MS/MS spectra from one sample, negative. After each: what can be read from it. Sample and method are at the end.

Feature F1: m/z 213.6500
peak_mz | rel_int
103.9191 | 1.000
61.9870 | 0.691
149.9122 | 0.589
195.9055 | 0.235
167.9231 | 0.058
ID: Reads as inorganic or metal-containing ion. Estimated probability 0.80. The spectrum may be mixed. RT 205 s. Collision energy 30.

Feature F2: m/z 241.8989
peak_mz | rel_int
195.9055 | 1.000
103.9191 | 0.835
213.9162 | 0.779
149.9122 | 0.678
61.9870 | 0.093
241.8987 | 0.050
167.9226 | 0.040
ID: Reads as inorganic or metal-containing ion. Estimated probability 0.80. RT 206 s. Collision energy 30.

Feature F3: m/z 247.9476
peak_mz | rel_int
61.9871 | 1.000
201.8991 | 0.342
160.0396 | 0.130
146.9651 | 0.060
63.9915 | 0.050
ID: Reads as inorganic or metal-containing ion. Estimated probability 0.80. RT 204 s. Collision energy 30.

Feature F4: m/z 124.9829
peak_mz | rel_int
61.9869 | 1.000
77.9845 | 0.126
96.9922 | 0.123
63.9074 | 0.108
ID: Reads as inorganic or metal-containing ion. Estimated probability 0.80. RT 205 s. Collision energy 30.

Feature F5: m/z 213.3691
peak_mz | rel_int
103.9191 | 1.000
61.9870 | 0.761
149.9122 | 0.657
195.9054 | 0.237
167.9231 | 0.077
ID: Reads as inorganic or metal-containing ion. Estimated probability 0.80. RT 206 s. Collision energy 30.

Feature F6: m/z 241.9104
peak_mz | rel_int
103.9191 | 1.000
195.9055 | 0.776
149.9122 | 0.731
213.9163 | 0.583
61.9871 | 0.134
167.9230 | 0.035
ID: Reads as inorganic or metal-containing ion. Estimated probability 0.80. The spectrum may be mixed. RT 204 s. Collision energy 30.

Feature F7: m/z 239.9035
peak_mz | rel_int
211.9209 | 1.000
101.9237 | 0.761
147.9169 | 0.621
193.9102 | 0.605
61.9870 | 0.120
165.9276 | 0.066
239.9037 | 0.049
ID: Reads as inorganic or metal-containing ion. Estimated probability 0.80. RT 205 s. Collision energy 30.

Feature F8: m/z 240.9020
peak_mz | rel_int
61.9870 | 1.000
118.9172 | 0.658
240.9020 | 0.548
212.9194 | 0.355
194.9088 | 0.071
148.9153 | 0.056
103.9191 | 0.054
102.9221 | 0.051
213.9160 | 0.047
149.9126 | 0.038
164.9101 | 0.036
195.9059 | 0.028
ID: Reads as inorganic or metal-containing ion. Estimated probability 0.80. RT 206 s. Collision energy 30.

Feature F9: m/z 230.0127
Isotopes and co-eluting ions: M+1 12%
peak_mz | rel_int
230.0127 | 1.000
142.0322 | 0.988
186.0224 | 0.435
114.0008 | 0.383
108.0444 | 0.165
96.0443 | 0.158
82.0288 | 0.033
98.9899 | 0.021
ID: [M-H]- of C8H9NO5S; best candidate, uncertain: O=C(O)C1CSC2(C(=O)O)CCC(=O)N12. Likely class: Carboxylic acids and derivatives. Estimated probability 0.54. RT 203 s. Collision energy 30.
Assigned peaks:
m/z 230.0127 C8H8NO5S- precursor
m/z 186.0224 C7H8NO3S- (CO2 lost)
m/z 142.0322 C6H8NOS- (C2O4 lost)
m/z 114.0008 C4H4NOS-
m/z 108.0444 C6H6NO-
m/z 96.0443 C5H6NO-
Candidates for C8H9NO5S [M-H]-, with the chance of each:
O=C(O)C1CSC2(C(=O)O)CCC(=O)N12 54%
other 46%

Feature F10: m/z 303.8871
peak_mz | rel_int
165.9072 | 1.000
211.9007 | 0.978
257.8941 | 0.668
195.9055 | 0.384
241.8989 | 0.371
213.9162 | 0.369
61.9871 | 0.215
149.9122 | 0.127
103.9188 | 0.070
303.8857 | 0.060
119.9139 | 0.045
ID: Reads as inorganic or metal-containing ion. Estimated probability 0.80. RT 206 s. Collision energy 30.

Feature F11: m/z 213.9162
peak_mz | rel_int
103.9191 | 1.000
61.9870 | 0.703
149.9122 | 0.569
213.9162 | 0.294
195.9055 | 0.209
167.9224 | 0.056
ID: Reads as inorganic or metal-containing ion. Estimated probability 0.80. RT 207 s. Collision energy 30.

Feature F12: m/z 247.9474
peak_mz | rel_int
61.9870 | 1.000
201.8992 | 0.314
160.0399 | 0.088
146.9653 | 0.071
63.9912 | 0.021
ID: Reads as inorganic or metal-containing ion. Estimated probability 0.80. RT 208 s. Collision energy 30.

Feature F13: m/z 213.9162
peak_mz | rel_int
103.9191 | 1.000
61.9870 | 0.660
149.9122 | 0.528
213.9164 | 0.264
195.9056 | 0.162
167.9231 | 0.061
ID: Reads as inorganic or metal-containing ion. Estimated probability 0.80. RT 203 s. Collision energy 30.

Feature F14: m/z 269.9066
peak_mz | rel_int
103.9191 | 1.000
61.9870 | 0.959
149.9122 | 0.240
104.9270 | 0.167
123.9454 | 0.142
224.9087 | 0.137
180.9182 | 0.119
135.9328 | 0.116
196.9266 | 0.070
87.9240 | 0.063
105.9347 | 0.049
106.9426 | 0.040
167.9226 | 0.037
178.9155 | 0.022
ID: Reads as inorganic or metal-containing ion. Estimated probability 0.80. RT 204 s. Collision energy 30.

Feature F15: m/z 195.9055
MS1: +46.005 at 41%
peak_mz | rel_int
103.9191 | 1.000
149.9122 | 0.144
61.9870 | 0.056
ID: Reads as inorganic or metal-containing ion. Estimated probability 0.80. RT 207 s. Collision energy 30.

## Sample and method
Sample origin: Arabidopsis thaliana
Instrument: Thermo Q Exactive HF hybrid Orbitrap
Preparation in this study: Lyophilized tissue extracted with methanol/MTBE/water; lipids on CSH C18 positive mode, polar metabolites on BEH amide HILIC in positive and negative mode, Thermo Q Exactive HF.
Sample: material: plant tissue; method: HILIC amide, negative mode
Project: Arabidopsis Nit1 knockout metabolomics
